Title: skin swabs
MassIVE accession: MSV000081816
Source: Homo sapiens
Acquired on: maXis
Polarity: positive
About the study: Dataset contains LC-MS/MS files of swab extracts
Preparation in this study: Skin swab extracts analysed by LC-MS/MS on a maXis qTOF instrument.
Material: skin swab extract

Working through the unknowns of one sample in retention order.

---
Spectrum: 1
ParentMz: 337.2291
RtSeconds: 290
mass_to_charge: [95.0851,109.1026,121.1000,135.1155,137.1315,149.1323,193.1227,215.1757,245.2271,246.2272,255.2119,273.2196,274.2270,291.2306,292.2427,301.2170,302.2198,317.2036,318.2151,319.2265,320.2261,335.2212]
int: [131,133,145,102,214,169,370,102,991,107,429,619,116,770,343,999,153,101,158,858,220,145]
By mass alone: 109.1026 C8H13+.

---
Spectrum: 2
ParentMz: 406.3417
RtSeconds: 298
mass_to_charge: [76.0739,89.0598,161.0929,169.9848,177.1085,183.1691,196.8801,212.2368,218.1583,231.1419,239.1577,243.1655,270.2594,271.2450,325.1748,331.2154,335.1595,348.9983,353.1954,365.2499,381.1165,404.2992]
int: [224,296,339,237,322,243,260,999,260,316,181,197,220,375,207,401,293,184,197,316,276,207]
By mass alone: 89.0598 C4H9O2+, 76.0739 C3H10NO+. Commonly read as 89.0598 (polyethylene glycol unit), though other structures fit.

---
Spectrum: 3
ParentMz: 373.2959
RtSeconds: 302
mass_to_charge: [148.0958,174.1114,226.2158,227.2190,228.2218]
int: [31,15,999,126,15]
Tentative formulas, best first: C22H37N4O+, score 0.09.
